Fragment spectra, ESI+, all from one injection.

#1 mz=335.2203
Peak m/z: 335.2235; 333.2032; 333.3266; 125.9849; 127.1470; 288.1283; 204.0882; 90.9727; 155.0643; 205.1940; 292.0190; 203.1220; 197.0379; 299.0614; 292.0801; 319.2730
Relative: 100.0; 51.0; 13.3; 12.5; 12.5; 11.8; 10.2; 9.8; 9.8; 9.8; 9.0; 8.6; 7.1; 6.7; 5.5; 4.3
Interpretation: Candidate ion formulas, none certain: C20H31O4+, score 0.12. Fragments with one fitting formula: 127.1470 C9H19+. Retention 676 s.

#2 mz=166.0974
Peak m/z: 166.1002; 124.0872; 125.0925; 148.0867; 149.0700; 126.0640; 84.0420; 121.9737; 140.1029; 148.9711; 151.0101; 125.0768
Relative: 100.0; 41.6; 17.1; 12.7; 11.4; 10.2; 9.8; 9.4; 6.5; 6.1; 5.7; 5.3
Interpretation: Losses from the precursor: NH3 to 149.0700, H2O to 148.0867, C2H2O to 124.0872. Retention 680 s.

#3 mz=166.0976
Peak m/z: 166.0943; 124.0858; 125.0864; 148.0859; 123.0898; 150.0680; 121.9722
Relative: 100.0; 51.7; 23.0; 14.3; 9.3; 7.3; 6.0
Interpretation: Losses from the precursor: H2O to 148.0859, C2H2O to 124.0858. Retention 674 s.

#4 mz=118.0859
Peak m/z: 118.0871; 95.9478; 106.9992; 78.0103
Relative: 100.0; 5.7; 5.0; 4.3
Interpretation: Ion formula probably C5H12NO2+. Retention 663 s.

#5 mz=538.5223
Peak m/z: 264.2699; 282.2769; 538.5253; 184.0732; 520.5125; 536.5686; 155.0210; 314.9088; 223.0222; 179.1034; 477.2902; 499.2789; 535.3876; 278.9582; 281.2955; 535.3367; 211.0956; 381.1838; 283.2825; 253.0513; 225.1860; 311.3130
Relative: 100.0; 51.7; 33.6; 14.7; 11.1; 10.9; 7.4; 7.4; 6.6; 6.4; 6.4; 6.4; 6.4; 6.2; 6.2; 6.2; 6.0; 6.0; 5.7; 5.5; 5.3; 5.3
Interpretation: Ion formula C34H68NO3+; adduct and structure open. A better scan would help confirm this. Retention 643 s.

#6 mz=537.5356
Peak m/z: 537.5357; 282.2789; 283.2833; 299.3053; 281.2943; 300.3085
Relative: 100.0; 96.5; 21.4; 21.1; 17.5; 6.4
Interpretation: Ion formula probably C34H69N2O2+. A better scan would help confirm this. Retention 674 s.
Chance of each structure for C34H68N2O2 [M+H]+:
0.24 N-[2-(hexadecanoylamino)ethyl]hexadecanamide, CCCCCCCCCCCCCCCC(=O)NCCNC(=O)CCCCCCCCCCCCCCC
0.03 2-hexyl-N-[2-(2-hexyldecanoylamino)ethyl]decanamide, CCCCCCCCC(CCCCCC)C(=O)NCCNC(=O)C(CCCCCC)CCCCCCCC
0.73 not listed

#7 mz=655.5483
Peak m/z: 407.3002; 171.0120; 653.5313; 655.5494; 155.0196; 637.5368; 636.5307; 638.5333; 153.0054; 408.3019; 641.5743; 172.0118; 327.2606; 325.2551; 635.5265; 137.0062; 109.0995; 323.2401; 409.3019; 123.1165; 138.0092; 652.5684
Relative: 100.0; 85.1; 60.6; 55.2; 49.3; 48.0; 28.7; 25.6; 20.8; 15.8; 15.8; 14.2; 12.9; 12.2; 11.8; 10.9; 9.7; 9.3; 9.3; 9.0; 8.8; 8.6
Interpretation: Losses from the precursor: H2O to 637.5368. Fragments with one fitting formula: 123.1165 C9H15+. Retention 668 s.

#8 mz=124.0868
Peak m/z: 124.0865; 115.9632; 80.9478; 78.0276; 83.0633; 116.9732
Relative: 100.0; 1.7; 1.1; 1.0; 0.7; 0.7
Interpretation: Ion formula probably C6H10N3+. A better scan would help confirm this. Retention 649 s.

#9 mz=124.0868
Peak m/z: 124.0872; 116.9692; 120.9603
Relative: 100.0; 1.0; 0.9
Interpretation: Ion formula C6H10N3+; adduct and structure open. A better scan would help confirm this. Retention 657 s.

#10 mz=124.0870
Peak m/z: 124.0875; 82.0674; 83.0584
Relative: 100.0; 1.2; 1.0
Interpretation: Ion formula probably C6H10N3+. A better scan would help confirm this. Retention 650 s.

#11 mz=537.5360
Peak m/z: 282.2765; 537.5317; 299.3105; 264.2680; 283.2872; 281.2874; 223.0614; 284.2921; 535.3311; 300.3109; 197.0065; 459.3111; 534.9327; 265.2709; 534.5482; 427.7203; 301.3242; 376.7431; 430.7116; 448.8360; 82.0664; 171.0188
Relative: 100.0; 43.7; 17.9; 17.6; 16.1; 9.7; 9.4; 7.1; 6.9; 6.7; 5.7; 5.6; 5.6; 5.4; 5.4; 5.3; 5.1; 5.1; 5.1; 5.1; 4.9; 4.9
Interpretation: Ion C34H69N2O2+, likely [M+H]+ of C34H68N2O2; structure open. Retention 664 s.
Chance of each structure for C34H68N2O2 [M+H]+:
0.38 N-[2-(hexadecanoylamino)ethyl]hexadecanamide, CCCCCCCCCCCCCCCC(=O)NCCNC(=O)CCCCCCCCCCCCCCC
0.04 2-hexyl-N-[2-(2-hexyldecanoylamino)ethyl]decanamide, CCCCCCCCC(CCCCCC)C(=O)NCCNC(=O)C(CCCCCC)CCCCCCCC
0.58 not listed

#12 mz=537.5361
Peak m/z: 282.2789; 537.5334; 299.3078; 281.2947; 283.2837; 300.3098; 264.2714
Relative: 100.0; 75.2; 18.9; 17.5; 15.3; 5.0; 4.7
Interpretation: Ion formula probably C34H69N2O2+. A better scan would help confirm this. Retention 673 s.
Chance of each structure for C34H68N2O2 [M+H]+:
0.24 N-[2-(hexadecanoylamino)ethyl]hexadecanamide, CCCCCCCCCCCCCCCC(=O)NCCNC(=O)CCCCCCCCCCCCCCC
0.03 2-hexyl-N-[2-(2-hexyldecanoylamino)ethyl]decanamide, CCCCCCCCC(CCCCCC)C(=O)NCCNC(=O)C(CCCCCC)CCCCCCCC
0.73 not listed

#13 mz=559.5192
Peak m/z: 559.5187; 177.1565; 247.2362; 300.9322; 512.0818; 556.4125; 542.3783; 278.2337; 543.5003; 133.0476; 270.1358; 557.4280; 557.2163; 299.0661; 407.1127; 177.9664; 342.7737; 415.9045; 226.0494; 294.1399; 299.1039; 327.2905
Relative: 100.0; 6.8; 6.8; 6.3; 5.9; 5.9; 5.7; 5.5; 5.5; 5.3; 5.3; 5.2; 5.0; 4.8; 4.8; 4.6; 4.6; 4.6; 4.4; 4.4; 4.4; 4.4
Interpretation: Ion formula C34H68N2NaO2+; adduct and structure open. This ion alone may not settle the call. Retention 667 s.

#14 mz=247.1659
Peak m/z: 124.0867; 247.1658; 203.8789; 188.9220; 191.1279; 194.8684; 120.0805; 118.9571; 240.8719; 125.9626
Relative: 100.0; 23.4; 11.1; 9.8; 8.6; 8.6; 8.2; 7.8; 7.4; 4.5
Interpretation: Ion formula C12H19N6+; adduct and structure open. A better scan would help confirm this. Retention 687 s.

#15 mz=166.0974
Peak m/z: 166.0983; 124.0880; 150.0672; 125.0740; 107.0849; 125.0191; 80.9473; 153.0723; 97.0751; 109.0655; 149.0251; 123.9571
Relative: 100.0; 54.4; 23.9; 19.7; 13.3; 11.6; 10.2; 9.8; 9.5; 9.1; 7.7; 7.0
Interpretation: Ion formula probably C8H12N3O+. A better scan would help confirm this. Retention 681 s.

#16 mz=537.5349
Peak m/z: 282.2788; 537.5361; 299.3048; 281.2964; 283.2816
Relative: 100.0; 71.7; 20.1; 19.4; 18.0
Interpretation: Ion formula probably C34H69N2O2+. A better scan would help confirm this. Retention 671 s.
Chance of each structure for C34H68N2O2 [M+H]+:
0.24 N-[2-(hexadecanoylamino)ethyl]hexadecanamide, CCCCCCCCCCCCCCCC(=O)NCCNC(=O)CCCCCCCCCCCCCCC
0.03 2-hexyl-N-[2-(2-hexyldecanoylamino)ethyl]decanamide, CCCCCCCCC(CCCCCC)C(=O)NCCNC(=O)C(CCCCCC)CCCCCCCC
0.73 not listed

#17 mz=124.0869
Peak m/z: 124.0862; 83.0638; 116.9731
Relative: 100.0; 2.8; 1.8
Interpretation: Ion formula probably C6H10N3+. A better scan would help confirm this. Retention 643 s.

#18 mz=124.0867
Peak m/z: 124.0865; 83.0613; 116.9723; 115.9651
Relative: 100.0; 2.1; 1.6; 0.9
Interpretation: Ion formula probably C6H10N3+. A better scan would help confirm this. Retention 656 s.

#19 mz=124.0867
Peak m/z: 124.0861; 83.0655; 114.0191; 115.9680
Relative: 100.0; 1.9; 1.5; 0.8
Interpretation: Ion C6H10N3+, likely [M+H]+ of C6H9N3; structure open. Retention 654 s.

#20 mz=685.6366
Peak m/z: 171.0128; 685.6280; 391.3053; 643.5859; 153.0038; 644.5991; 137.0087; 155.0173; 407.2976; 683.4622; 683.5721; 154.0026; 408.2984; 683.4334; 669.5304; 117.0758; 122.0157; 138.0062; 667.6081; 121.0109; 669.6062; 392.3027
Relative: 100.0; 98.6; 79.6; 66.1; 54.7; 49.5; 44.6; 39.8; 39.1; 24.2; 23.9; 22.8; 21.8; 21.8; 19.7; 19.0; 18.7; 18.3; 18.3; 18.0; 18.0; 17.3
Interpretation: Losses from the precursor: C3H6 to 643.5859. Retention 686 s.

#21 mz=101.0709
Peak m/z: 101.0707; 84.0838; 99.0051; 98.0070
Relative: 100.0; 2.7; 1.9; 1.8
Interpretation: Ion C4H9N2O+, likely [M+H]+ of C4H8N2O; structure open. Retention 670 s.

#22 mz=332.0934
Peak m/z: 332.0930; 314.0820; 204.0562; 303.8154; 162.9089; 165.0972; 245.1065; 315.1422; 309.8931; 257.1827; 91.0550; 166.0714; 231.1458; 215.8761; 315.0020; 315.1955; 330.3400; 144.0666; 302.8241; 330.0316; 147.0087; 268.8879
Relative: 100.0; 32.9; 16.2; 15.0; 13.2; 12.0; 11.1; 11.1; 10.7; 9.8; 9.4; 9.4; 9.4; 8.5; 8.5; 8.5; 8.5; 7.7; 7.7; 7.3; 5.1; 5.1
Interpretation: Losses from the precursor: H2O to 314.0820. Fragments with one fitting formula: 91.0550 C7H7+. Commonly read as 91.0550 (benzyl or tropylium), though other structures fit. Retention 667 s.

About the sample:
Instrument: maXis
Run type: blank
Project: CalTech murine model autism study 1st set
